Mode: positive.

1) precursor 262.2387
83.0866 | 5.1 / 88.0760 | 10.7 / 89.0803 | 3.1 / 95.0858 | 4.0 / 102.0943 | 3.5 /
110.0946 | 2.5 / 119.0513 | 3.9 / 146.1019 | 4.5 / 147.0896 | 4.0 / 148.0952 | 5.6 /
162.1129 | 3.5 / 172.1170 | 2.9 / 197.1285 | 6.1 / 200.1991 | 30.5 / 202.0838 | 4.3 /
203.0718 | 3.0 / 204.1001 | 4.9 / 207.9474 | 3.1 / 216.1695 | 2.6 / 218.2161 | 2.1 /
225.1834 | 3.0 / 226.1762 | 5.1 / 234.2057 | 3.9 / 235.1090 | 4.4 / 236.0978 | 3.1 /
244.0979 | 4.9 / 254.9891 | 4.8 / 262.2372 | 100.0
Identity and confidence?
Ion formula probably C14H32NO3+. A better scan would help confirm this. Eluted at 2.9 min.

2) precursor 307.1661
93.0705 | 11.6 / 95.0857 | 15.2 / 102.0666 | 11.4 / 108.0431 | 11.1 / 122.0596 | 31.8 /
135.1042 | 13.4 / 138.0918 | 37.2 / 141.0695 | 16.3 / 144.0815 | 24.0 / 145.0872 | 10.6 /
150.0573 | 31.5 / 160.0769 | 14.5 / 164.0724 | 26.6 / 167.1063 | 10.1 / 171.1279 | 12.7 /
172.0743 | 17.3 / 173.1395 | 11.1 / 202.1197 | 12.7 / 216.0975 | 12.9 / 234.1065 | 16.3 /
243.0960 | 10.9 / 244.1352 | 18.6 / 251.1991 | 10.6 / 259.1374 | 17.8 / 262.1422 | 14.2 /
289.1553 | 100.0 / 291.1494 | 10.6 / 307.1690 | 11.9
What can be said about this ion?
Ion formula probably C16H23N2O4+. A better scan would help confirm this. Eluted at 2.8 min.
Peak assignments: 307.1690: C16H23N2O4+ precursor; 289.1553: C16H21N2O3+ (H2O lost); 167.1063: C10H15O2+; 160.0769: C10H10NO+; 144.0815: C10H10N+; 141.0695: C11H9+; 138.0918: C8H12NO+; 135.1042: C9H13N+•; 122.0596: C7H8NO+; 95.0857: C7H11+; 93.0705: C7H9+

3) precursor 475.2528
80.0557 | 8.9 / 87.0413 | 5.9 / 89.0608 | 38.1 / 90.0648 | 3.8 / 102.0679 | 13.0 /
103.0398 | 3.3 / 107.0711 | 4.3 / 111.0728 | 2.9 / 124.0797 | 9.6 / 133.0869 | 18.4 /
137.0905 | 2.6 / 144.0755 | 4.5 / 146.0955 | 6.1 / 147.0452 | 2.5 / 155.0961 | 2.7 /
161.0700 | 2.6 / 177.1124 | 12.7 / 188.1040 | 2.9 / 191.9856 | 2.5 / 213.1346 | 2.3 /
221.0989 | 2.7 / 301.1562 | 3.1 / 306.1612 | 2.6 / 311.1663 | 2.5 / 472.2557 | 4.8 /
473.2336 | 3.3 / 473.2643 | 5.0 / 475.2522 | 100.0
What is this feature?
Likely formula C21H40O10 ([M+Na]+, ion C21H40NaO10+). Another ion of the same compound would help confirm this. Eluted at 2.9 min.
Peak assignments: 475.2522: C21H40NaO10+ precursor; 177.1124: C8H17O4+; 147.0452: C9H7O2+; 133.0869: C6H13O3+; 107.0711: C4H11O3+; 103.0398: C4H7O3+; 89.0608: C4H9O2+

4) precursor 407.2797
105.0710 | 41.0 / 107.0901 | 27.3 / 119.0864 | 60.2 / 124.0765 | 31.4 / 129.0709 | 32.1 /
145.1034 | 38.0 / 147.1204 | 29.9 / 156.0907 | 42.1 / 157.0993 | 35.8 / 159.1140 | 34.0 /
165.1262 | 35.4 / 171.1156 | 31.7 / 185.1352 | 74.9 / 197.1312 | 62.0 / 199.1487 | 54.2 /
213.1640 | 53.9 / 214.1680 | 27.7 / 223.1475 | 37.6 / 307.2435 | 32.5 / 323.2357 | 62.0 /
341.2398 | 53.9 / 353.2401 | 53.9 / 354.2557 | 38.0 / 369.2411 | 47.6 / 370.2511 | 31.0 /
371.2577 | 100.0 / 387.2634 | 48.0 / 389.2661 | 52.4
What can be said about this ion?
Ion formula C24H39O5+; adduct and structure open. Eluted at 3.0 min.

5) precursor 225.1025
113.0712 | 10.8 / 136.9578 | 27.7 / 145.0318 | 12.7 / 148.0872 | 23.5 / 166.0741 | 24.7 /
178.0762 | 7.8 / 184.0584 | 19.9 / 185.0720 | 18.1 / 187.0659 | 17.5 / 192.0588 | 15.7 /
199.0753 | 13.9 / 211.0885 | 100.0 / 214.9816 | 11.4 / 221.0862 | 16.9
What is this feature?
By mass alone: 148.0872 C8H10N3+. No confident formula. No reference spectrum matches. Eluted at 3.0 min.

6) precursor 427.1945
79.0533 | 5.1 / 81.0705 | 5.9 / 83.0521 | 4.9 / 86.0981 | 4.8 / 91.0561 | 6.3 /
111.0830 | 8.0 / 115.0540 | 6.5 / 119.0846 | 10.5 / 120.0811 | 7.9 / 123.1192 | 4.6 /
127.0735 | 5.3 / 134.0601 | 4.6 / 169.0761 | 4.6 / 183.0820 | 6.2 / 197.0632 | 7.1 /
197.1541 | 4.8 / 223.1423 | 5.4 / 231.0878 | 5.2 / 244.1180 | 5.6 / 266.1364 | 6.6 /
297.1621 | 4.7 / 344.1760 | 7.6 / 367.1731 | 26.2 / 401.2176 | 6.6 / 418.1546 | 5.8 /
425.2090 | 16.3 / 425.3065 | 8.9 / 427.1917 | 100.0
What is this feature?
Precursor loses C2H4O2 to 367.1731. By mass alone: 120.0811 C8H10N+, 115.0540 C9H7+, 81.0705 C6H9+. Often a marker: 120.0811 (phenylalanine immonium); isomers are possible. No confident formula. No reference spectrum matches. Eluted at 3.1 min.

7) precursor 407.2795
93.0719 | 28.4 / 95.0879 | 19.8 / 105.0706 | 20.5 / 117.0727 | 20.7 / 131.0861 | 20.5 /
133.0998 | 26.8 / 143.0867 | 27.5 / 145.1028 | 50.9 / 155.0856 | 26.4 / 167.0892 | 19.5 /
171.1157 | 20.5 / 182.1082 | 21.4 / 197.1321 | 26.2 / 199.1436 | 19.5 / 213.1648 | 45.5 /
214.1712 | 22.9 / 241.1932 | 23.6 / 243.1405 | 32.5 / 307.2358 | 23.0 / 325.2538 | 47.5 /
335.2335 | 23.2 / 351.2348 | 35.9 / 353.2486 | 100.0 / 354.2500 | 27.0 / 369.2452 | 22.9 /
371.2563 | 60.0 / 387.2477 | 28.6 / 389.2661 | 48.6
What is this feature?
Likely formula C24H38O5 ([M+H]+, ion C24H39O5+). Eluted at 3.0 min.

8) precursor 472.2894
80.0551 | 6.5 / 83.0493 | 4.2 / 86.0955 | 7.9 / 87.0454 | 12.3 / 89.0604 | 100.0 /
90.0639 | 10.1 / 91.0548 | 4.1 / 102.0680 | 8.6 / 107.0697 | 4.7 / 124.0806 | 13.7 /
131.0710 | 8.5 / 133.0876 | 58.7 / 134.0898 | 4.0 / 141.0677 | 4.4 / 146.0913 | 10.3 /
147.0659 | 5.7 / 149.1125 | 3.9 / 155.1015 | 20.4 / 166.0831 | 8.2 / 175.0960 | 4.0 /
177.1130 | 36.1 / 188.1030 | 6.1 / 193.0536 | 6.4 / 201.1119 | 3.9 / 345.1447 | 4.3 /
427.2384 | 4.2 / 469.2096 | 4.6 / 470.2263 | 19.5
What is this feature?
By mass alone: 131.0710 C6H11O3+, 89.0604 C4H9O2+. Often a marker: 89.0604 (polyethylene glycol unit); isomers are possible. No confident formula. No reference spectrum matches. Eluted at 2.8 min.

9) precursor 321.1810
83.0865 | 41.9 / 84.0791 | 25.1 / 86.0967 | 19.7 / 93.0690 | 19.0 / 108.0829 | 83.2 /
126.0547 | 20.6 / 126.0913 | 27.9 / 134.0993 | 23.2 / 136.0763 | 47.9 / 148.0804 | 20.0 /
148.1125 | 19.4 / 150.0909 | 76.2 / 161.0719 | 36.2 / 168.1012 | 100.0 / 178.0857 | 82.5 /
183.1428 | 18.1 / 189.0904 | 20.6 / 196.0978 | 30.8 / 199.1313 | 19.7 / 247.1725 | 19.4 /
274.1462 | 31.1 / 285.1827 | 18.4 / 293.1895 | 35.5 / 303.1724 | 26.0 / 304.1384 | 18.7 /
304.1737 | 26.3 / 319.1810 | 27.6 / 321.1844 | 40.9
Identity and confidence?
Ion formula probably C17H25N2O4+. Eluted at 2.9 min.

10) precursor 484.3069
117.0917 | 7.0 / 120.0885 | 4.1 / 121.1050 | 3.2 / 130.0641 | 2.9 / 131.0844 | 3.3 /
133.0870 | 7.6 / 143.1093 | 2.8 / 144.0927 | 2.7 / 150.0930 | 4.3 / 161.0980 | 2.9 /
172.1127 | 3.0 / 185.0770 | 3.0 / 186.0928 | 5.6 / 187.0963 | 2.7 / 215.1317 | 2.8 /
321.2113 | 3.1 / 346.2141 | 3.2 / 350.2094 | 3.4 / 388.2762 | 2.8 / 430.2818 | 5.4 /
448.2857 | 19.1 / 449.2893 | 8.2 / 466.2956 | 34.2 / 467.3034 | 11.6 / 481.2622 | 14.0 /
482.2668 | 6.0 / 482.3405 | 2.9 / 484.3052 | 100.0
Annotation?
Ion formula probably C29H42NO5+. Eluted at 3.1 min.
Peak assignments: 484.3052: C29H42NO5+ precursor; 467.3034: C29H41NO4+•; 466.2956: C29H40NO4+ (H2O lost); 448.2857: C29H38NO3+ (2 H2O lost); 186.0928: C12H12NO+; 172.1127: C12H14N+; 117.0917: C6H13O2+

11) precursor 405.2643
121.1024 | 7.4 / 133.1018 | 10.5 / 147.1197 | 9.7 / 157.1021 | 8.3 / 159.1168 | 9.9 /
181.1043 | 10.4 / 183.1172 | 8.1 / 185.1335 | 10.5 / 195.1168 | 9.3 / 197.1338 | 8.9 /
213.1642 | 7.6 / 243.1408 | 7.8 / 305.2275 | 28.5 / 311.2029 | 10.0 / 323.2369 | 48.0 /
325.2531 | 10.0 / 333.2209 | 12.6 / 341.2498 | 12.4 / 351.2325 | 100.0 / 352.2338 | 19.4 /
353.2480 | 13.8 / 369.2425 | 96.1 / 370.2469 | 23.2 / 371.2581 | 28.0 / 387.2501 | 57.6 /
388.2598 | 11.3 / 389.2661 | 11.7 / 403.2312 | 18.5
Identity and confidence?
Likely formula C24H36O5 ([M+H]+, ion C24H37O5+). Likely class: Steroids and steroid derivatives. Eluted at 3.1 min.
Peak assignments: 369.2425: C24H33O3+ (2 H2O lost); 351.2325: C24H31O2+ (3 H2O lost); 341.2498: C23H33O2+ (CH2O2 + H2O lost); 333.2209: C24H29O+ (H8O4 lost); 325.2531: C23H33O+ (CH4O4 lost); 323.2369: C23H31O+ (CH6O4 lost); 311.2029: C21H27O2+ (C3H10O3 lost); 305.2275: C23H29+; 213.1642: C16H21+; 197.1338: C15H17+; 195.1168: C15H15+; 185.1335: C14H17+; 183.1172: C14H15+; 159.1168: C12H15+; 157.1021: C12H13+; 133.1018: C10H13+; 121.1024: C9H13+
Candidates for C24H36O5 [M+H]+, with the chance of each: 7beta-hydroxy-3,12-dioxo-5beta-cholan-24-oate, CC(CCC(=O)O)C1CCC2C3C(O)CC4CC(=O)CCC4(C)C3CC(=O)C12C (0.19); 3alpha-Hydroxy-1,7-dioxo-5beta-cholan-24-oic Acid, CC(CCC(=O)O)C1CCC2C3C(=O)CC4CC(O)CC(=O)C4(C)C3CCC12C (0.05); 6,7-diketolithocholic acid, CC(CCC(=O)O)C1CCC2C3C(=O)C(=O)C4CC(O)CCC4(C)C3CCC12C (0.05); 2beta,3beta-Dihydroxy-6-oxo-5alpha-chol-7-en-24-oic acid, CC(CCC(=O)O)C1CCC2C3=CC(=O)C4CC(O)C(O)CC4(C)C3CCC21C (0.03); not listed (0.68)

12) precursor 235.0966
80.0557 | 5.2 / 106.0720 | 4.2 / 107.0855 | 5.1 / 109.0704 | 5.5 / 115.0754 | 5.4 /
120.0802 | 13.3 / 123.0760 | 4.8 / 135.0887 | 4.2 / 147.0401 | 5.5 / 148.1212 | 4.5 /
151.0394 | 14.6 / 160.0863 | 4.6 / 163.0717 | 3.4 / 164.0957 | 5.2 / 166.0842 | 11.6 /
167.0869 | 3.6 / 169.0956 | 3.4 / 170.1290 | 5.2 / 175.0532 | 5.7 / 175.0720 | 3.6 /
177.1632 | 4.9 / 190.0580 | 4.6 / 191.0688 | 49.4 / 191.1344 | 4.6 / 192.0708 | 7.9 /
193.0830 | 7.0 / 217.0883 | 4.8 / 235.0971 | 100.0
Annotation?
By mass alone: 170.1290 C8H16N3O+, 107.0855 C8H11+. No confident formula. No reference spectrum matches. Eluted at 2.8 min.

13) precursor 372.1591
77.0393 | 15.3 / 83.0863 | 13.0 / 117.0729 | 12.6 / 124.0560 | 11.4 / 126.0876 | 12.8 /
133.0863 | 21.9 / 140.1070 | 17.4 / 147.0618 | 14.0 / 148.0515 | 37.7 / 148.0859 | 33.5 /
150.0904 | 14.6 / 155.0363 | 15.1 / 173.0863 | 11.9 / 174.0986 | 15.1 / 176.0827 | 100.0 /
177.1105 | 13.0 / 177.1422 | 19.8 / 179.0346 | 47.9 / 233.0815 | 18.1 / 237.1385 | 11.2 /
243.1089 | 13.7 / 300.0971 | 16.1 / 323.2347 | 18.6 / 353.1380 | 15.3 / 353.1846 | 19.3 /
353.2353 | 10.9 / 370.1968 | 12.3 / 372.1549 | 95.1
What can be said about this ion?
By mass alone: 133.0863 C6H13O3+, 83.0863 C6H11+, 77.0393 C6H5+. Often a marker: 133.0863 (polyethylene glycol unit); isomers are possible. Tentative formulas, best first: C16H26N3O5S+ (score 0.09, explains 64%). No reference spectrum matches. Eluted at 2.9 min.

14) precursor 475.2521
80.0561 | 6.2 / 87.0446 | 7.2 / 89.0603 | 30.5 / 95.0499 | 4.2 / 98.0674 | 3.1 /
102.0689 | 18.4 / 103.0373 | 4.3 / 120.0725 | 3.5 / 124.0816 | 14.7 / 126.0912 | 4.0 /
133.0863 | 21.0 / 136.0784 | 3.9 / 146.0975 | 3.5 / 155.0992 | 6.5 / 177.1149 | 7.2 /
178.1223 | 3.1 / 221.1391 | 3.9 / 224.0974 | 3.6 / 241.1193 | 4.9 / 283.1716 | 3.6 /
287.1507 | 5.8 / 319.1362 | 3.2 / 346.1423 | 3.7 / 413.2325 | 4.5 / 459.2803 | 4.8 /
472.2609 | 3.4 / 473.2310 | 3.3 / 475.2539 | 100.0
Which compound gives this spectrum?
Ion formula probably C21H40NaO10+. Another ion of the same compound would help confirm this. Eluted at 2.9 min.

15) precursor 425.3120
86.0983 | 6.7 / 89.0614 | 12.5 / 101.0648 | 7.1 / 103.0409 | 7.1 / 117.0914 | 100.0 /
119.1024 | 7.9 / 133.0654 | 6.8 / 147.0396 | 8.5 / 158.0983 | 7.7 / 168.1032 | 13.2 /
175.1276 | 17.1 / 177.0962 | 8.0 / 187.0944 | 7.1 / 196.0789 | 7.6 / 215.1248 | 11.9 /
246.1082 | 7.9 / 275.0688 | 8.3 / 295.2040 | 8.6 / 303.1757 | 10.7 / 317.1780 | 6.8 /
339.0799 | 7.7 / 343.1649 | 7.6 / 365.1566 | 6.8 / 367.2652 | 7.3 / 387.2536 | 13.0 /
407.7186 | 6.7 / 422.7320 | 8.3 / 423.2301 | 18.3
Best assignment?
[M+H]+ of C21H44O8; best candidate, uncertain: PPG (7), CC(O)COC(C)COC(C)COC(C)COC(C)COC(C)COC(C)CO. Eluted at 3.0 min.
Peak assignments: 133.0654: C9H9O+; 117.0914: C6H13O2+
Candidates for C21H44O8 [M+H]+, with the chance of each: PPG (7), CC(O)COC(C)COC(C)COC(C)COC(C)COC(C)COC(C)CO (0.51); not listed (0.49)

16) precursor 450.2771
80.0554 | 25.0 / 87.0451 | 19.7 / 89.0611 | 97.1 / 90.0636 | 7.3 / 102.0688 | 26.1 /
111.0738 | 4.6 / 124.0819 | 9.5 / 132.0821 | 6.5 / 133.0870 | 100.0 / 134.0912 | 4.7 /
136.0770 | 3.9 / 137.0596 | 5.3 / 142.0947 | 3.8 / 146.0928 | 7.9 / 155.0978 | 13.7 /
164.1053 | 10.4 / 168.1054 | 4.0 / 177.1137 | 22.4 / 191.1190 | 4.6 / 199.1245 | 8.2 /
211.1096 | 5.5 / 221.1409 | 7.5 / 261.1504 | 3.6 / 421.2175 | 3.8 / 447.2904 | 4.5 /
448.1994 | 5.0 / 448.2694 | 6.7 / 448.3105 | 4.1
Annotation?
By mass alone: 146.0928 C5H12N3O2+, 133.0870 C6H13O3+, 87.0451 C4H7O2+. Often a marker: 133.0870 (polyethylene glycol unit); isomers are possible. No confident formula. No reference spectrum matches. Eluted at 2.8 min.

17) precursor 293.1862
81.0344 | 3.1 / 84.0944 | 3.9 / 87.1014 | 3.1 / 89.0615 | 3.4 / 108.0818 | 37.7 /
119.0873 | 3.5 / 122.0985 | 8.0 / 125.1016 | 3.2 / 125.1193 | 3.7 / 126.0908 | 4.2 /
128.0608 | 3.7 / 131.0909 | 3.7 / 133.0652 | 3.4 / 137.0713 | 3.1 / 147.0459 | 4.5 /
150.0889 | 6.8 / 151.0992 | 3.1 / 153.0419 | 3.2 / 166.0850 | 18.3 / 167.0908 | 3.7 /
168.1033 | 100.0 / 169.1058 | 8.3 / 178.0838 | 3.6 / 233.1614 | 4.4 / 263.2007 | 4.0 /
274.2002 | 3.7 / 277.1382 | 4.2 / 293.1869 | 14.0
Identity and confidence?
Likely formula C16H24N2O3 ([M+H]+, ion C16H25N2O3+). Eluted at 2.9 min.
Peak assignments: 293.1869: C16H25N2O3+ precursor; 168.1033: C9H14NO2+; 126.0908: C7H12NO+; 108.0818: C7H10N+

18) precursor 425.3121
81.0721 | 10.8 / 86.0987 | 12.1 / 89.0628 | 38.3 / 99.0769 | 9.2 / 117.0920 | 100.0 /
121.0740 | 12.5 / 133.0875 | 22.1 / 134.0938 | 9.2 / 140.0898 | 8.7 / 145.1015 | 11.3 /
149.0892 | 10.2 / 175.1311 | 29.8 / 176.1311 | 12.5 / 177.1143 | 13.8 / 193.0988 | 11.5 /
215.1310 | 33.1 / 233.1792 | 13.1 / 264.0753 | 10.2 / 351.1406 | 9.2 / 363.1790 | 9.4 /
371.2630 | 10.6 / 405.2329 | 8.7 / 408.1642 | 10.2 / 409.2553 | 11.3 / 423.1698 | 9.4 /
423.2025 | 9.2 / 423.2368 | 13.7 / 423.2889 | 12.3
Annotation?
[M+H]+ of C21H44O8; best candidate, uncertain: PPG (7), CC(O)COC(C)COC(C)COC(C)COC(C)COC(C)COC(C)CO. Much of the strong signal is not assigned to this ion. Eluted at 3.0 min.

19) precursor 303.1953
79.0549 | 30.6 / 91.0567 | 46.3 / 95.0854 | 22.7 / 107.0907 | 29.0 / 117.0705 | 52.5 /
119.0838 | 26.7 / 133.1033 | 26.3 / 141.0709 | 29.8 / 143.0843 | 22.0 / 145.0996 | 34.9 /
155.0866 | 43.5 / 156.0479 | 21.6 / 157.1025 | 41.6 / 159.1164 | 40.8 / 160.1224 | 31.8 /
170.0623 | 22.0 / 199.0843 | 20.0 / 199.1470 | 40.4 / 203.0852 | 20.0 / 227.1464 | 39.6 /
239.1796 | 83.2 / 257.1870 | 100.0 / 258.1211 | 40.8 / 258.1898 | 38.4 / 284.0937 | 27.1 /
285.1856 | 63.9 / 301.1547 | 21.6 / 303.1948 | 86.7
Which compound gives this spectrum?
Precursor loses H2O to 285.1856, CH2O2 + H2O to 239.1796. By mass alone: 155.0866 C12H11+, 141.0709 C11H9+, 117.0705 C9H9+, 95.0854 C7H11+, 79.0549 C6H7+. No confident formula. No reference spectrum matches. Eluted at 3.0 min.

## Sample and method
Organism or sample type: Homo sapiens
MS platform: maXis
This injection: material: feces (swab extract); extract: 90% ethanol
Data set: AMG 500 09202016
MassIVE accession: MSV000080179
